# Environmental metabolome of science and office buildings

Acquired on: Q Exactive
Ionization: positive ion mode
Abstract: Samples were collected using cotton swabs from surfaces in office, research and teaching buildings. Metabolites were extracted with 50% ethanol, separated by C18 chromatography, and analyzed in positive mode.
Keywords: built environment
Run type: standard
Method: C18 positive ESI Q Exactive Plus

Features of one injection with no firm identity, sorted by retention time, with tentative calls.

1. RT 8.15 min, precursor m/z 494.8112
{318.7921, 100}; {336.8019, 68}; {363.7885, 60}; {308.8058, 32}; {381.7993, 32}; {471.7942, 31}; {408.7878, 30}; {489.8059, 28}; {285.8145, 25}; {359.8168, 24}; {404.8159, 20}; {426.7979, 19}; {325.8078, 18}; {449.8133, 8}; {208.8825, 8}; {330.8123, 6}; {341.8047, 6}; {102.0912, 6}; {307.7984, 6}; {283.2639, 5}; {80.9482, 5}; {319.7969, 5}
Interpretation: Reads as inorganic or metal-containing ion.

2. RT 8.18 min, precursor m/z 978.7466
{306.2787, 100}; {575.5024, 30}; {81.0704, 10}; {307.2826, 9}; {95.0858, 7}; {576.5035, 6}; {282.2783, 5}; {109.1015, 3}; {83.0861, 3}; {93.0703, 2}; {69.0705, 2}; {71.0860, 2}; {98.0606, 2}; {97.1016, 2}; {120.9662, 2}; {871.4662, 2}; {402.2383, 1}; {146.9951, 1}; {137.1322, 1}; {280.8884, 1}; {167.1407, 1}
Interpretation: Best ion formula, uncertain: C57H105NO9P+. A better scan would help confirm this.
Peaks: 575.5024 C37H67O4+; 306.2787 C20H36NO+; 95.0858 C7H11+; 81.0704 C6H9+
Chance of each structure for C57H104NO9P [M+H]+: CCCCCC=CCC=CCCCCCCCC(=O)NCCOP(=O)(O)OCC(COC(=O)CCCCCCCCCCCCCCC)OC(=O)CCCCCCCC=CCC=CCCCCC: 0.29; CCCCCC=CCC=CCCCCCCCC(=O)NCCOP(=O)(O)OCC(COC(=O)CCCCCCCC=CCC=CCCCCC)OC(=O)CCCCCCCCCCCCCCC: 0.16; something else: 0.55

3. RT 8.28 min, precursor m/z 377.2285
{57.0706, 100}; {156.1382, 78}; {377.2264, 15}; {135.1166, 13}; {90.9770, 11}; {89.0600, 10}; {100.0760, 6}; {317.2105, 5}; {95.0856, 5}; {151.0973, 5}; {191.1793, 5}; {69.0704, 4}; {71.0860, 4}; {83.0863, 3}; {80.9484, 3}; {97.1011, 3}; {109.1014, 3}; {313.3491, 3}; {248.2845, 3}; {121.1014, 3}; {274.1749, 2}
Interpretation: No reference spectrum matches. Candidate ion formulas, none certain: C17H33N2O7+, score 0.29. Fragments with one fitting formula: 135.1166 C10H15+, 100.0760 C5H10NO+, 89.0600 C4H9O2+, 57.0706 C4H9+.

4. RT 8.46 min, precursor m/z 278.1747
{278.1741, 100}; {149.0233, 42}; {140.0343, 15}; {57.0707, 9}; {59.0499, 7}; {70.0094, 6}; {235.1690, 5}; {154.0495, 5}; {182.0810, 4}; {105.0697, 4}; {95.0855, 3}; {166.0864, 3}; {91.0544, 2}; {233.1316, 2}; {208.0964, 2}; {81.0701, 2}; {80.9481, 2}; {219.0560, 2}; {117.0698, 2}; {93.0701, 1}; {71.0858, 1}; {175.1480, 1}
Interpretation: Likely formula C16H23NO3 ([M+H]+, ion C16H24NO3+).
Peaks: 278.1741 precursor; 235.1690 C15H23O2+ loss of HNCO; 208.0964 C11H14NO3+ loss of C5H10; 182.0810 C9H12NO3+ loss of C7H12; 166.0864 C9H12NO2+; 154.0495 C7H8NO3+; 149.0233 C8H5O3+; 140.0343 C6H6NO3+; 105.0697 C8H9+; 95.0855 C7H11+; 91.0544 C7H7+; 81.0701 C6H9+; 59.0499 C3H7O+; 57.0707 C4H9+
Chance of each structure for C16H23NO3 [M+H]+: Hypocrellutin A, CC1CC(C)C2c3c(ccn(O)c3=O)OC(C)(C1)C2C: 0.06; CC1CC(C)C2c3c(ccn(O)c3=O)OC(C)C2(C)C1: 0.06; Cordypyridone B, C=CC1(C)CC(C)CC(C)C1c1c(O)ccn(O)c1=O: 0.04; something else: 0.84

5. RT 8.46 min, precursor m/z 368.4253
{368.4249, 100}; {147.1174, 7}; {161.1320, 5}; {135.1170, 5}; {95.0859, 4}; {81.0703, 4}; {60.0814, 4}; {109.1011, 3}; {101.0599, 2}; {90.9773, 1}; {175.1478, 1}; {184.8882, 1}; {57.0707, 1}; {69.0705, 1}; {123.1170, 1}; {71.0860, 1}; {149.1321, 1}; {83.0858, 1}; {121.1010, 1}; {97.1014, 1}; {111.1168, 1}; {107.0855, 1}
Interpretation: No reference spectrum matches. Candidate ion formulas, none certain: C25H54N+, score 0.80. Under C25H54N+: fragment formulas: 111.1168 C8H15+, 97.1014 C7H13+, 83.0858 C6H11+, 71.0860 C5H11+, 69.0705 C5H9+, 60.0814 C3H10N+, 57.0707 C4H9+.

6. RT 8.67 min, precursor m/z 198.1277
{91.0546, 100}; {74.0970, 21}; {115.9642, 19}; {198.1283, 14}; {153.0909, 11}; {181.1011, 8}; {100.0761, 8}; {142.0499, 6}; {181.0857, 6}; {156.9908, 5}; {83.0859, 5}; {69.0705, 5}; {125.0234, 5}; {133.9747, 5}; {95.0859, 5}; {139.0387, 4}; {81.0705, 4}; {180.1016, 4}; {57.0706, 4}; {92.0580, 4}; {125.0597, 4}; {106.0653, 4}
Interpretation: Composition C14H16N+; not identified further. A better scan would help confirm this.
Peaks: 198.1283 precursor; 181.1011 C14H13+ loss of NH3; 95.0859 C7H11+; 91.0546 C7H7+; 83.0859 C6H11+; 81.0705 C6H9+; 69.0705 C5H9+

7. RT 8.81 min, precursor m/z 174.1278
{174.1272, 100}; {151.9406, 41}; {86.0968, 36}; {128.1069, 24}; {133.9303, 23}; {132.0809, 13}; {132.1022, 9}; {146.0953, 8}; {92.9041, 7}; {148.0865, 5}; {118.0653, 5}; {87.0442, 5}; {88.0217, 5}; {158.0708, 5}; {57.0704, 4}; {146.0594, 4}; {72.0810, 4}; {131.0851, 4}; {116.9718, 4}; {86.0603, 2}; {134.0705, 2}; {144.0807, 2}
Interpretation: Best ion formula, uncertain: C12H16N+.

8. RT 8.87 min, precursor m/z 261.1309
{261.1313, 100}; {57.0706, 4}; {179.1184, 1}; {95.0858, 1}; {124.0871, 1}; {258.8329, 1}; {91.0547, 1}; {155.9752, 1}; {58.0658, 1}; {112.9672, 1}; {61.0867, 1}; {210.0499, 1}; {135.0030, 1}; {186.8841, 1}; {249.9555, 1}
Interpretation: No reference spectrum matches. Formula: undetermined. Fragments with one fitting formula: 124.0871 C6H10N3+, 95.0858 C7H11+, 91.0547 C7H7+, 58.0658 C3H8N+, 57.0706 C4H9+.

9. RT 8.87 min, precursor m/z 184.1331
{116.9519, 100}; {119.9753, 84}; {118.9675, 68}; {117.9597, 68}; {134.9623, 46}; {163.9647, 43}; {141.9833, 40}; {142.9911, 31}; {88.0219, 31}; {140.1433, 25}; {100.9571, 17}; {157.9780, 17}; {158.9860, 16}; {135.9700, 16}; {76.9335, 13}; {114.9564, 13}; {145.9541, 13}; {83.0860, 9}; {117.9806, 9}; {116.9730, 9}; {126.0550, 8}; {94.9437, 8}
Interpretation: Best ion formula, uncertain: C10H18NO2+. The call may need more than this one scan. Much of the strong signal is not assigned to this ion.

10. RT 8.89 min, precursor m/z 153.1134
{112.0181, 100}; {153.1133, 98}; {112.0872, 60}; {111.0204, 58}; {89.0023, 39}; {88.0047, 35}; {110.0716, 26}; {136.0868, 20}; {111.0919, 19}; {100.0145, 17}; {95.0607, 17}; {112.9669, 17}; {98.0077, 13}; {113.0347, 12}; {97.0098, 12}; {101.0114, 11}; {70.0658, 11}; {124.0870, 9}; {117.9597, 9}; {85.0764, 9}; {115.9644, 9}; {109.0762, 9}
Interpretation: Composition C7H13N4+; not identified further. A better scan would help confirm this.

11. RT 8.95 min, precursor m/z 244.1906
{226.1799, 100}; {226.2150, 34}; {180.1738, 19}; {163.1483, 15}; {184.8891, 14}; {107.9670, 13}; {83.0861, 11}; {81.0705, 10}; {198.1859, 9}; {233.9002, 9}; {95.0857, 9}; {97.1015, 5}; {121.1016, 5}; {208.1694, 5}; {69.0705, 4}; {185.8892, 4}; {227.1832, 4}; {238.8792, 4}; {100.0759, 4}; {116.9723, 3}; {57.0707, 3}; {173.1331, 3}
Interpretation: Likely formula C13H25NO3 ([M+H]+, ion C13H26NO3+).
Peaks: 226.1799 C13H24NO2+ loss of H2O; 208.1694 C13H22NO+ loss of 2 H2O; 198.1859 C12H24NO+ loss of CH2O2; 163.1483 C12H19+ loss of CH7NO3; 121.1016 C9H13+; 97.1015 C7H13+; 95.0857 C7H11+; 83.0861 C6H11+; 81.0705 C6H9+; 69.0705 C5H9+
Chance of each structure for C13H25NO3 [M+H]+: CN(C)C(=O)CCCCCCCCCC(=O)O (in silico): 0.09; N-Undecanoylglycine, CCCCCCCCCCC(=O)NCC(=O)O: 0.04; 12-formamidododecanoic acid, O=CNCCCCCCCCCCCC(=O)O: 0.04; 12-(methylamino)-12-oxododecanoic acid, CNC(=O)CCCCCCCCCCC(=O)O: 0.03; something else: 0.80

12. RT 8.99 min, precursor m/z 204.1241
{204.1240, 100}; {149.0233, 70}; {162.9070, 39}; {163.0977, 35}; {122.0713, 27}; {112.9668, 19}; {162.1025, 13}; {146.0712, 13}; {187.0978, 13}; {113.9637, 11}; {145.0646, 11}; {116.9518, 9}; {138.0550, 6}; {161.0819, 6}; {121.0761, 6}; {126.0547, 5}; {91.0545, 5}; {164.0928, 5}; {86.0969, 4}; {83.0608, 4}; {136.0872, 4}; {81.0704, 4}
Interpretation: Best ion formula, uncertain: C10H14N5+.

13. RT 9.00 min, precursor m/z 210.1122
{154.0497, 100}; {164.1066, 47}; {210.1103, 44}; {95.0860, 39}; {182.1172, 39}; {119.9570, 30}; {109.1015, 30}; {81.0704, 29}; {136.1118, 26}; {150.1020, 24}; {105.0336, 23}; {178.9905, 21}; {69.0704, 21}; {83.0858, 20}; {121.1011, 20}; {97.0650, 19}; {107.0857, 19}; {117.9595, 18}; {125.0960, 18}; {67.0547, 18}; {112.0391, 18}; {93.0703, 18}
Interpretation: Likely formula C11H15NO3 ([M+H]+, ion C11H16NO3+).
Peaks: 182.1172 C10H16NO2+ loss of CO; 164.1066 C10H14NO+ loss of CH2O2; 154.0497 C7H8NO3+ loss of C4H8; 136.1118 C9H14N+ loss of C2H2O3; 125.0960 C8H13O+ loss of C3H3NO2; 121.1011 C9H13+ loss of C2H3NO3; 112.0391 C5H6NO2+ loss of C6H10O; 109.1015 C8H13+; 107.0857 C8H11+; 105.0336 C7H5O+; 97.0650 C6H9O+; 95.0860 C7H11+; 93.0703 C7H9+; 83.0858 C6H11+; 81.0704 C6H9+; 69.0704 C5H9+; 67.0547 C5H7+

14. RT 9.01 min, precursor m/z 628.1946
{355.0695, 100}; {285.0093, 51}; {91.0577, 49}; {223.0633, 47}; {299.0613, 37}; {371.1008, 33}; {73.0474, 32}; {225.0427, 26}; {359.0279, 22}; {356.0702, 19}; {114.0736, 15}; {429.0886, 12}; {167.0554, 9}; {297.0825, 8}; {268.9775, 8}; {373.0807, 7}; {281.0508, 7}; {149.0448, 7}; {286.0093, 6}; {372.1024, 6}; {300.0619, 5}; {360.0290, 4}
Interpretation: Reads as siloxane background ion.

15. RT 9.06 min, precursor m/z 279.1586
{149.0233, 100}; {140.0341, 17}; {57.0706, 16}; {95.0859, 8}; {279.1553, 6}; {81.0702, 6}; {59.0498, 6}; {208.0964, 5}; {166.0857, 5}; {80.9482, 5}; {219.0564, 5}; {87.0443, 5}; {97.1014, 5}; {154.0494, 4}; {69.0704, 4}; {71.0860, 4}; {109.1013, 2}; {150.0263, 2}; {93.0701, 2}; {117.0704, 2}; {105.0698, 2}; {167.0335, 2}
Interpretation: [M+H]+ of C16H22O4; a weak lead is Dibutyl phthalate, CCCCOC(=O)c1ccccc1C(=O)OCCCC or something close to it.
Peaks: 149.0233 C8H5O3+; 97.1014 C7H13+; 95.0859 C7H11+; 87.0443 C4H7O2+; 81.0702 C6H9+; 71.0860 C5H11+; 69.0704 C5H9+; 59.0498 C3H7O+; 57.0706 C4H9+
Chance of each structure for C16H22O4 [M+H]+: Dibutyl phthalate, CCCCOC(=O)c1ccccc1C(=O)OCCCC: 0.63; Diisobutyl phthalate, CC(C)COC(=O)c1ccccc1C(=O)OCC(C)C: 0.08; something else: 0.29

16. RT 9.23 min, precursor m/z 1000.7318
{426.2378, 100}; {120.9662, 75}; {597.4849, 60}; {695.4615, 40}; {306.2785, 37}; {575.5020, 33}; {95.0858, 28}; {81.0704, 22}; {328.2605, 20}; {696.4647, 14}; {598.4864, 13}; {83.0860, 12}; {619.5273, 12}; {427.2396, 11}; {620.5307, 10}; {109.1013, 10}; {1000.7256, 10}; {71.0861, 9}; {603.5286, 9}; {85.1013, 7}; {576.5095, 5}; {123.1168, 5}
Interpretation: Likely formula C57H104NO9P ([M+Na]+, ion C57H104NNaO9P+).
Peaks: 1000.7256 precursor; 695.4615 C37H69NaO8P+; 619.5273 C37H72NaO5+; 426.2378 C20H38NNaO5P+; 328.2605 C20H35NNaO+; 123.1168 C9H15+; 109.1013 C8H13+; 95.0858 C7H11+; 85.1013 C6H13+; 83.0860 C6H11+; 81.0704 C6H9+; 71.0861 C5H11+
Chance of each structure for C57H104NO9P [M+Na]+: CCCCCC=CCC=CCCCCCCCC(=O)NCCOP(=O)(O)OCC(COC(=O)CCCCCCCCCCCCCCC)OC(=O)CCCCCCCC=CCC=CCCCCC: 0.26; CCCCCC=CCC=CCCCCCCCC(=O)NCCOP(=O)(O)OCC(COC(=O)CCCCCCCC=CCC=CCCCCC)OC(=O)CCCCCCCCCCCCCCC: 0.12; something else: 0.62

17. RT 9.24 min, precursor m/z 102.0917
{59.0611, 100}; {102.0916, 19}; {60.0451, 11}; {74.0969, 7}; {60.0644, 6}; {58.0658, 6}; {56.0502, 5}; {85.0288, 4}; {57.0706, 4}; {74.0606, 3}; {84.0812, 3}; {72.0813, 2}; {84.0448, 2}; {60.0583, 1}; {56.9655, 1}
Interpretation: Composition C5H12NO+; not identified further. Much of the strong signal is not assigned to this ion.

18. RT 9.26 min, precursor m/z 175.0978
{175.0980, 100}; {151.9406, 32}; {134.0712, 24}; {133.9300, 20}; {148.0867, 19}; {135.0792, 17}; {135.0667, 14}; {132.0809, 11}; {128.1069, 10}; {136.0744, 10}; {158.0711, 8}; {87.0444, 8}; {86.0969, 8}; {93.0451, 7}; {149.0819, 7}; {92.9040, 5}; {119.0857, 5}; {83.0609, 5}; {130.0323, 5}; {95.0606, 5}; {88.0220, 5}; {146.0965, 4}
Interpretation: Composition C9H11N4+; not identified further. A better scan would help confirm this.
Peaks: 175.0980 precursor; 158.0711 C9H8N3+ loss of NH3; 149.0819 C7H9N4+ loss of C2H2; 148.0867 C8H10N3+ loss of HCN; 136.0744 C6H8N4+•; 135.0792 C7H9N3+•; 135.0667 C6H7N4+ loss of C3H4; 134.0712 C7H8N3+ loss of C2H3N; 95.0606 C5H7N2+ loss of C4H4N2; 93.0451 C5H5N2+ loss of C4H6N2; 83.0609 C4H7N2+ loss of C5H4N2

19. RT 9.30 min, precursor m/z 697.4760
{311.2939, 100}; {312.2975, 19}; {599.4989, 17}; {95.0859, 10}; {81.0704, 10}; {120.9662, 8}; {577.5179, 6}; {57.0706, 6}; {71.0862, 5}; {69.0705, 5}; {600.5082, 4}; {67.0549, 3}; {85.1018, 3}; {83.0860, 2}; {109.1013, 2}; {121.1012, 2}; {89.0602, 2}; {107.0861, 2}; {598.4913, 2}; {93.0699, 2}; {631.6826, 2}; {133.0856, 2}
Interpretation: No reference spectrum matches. Candidate ion formulas, none certain: C34H70N2O10P+, score 0.13. Losses from the precursor: H3PO4 to 599.4989. Fragments with one fitting formula: 95.0859 C7H11+, 81.0704 C6H9+, 71.0862 C5H11+, 57.0706 C4H9+.

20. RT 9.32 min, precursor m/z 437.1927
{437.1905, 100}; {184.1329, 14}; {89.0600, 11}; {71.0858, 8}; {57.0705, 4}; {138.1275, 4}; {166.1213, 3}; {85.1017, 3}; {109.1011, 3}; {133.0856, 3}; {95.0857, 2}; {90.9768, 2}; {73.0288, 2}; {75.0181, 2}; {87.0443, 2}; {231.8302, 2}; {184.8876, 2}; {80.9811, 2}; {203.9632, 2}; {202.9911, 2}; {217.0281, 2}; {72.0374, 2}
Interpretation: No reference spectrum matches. Formula: undetermined. Fragments with one fitting formula: 138.1275 C9H16N+, 109.1011 C8H13+, 95.0857 C7H11+, 89.0600 C4H9O2+, 87.0443 C4H7O2+, 85.1017 C6H13+, 73.0288 C3H5O2+, 71.0858 C5H11+, 57.0705 C4H9+.

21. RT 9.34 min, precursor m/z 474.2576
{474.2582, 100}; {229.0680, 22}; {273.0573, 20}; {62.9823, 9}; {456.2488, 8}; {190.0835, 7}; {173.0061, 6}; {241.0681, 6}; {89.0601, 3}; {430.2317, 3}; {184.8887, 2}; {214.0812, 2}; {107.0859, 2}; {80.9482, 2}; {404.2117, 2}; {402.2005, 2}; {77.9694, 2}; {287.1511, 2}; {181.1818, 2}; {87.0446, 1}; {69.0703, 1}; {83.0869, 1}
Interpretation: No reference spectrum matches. Formula: undetermined. Losses from the precursor: H2O to 456.2488. Fragments with one fitting formula: 107.0859 C8H11+, 89.0601 C4H9O2+, 87.0446 C4H7O2+, 69.0703 C5H9+.

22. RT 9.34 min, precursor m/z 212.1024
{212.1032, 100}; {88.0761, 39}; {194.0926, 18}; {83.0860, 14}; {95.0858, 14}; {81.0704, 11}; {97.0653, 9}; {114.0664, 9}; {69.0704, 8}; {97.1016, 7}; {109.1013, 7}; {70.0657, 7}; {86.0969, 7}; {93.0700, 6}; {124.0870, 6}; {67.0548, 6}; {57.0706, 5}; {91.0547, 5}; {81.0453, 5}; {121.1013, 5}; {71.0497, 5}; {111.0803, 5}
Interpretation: Best ion formula, uncertain: C9H14N3O3+. The call may need more than this one scan.
Peaks: 212.1032 precursor; 194.0926 C9H12N3O2+ loss of H2O; 124.0870 C6H10N3+ loss of C3H4O3; 114.0664 C4H8N3O+ loss of C5H6O2; 111.0803 C7H11O+; 109.1013 C8H13+; 97.1016 C7H13+; 97.0653 C6H9O+; 95.0858 C7H11+; 93.0700 C7H9+; 91.0547 C7H7+; 88.0761 C4H10NO+; 86.0969 C5H12N+; 83.0860 C6H11+; 81.0704 C6H9+; 81.0453 C4H5N2+; 71.0497 C4H7O+; 70.0657 C4H8N+; 69.0704 C5H9+; 67.0548 C5H7+; 57.0706 C4H9+
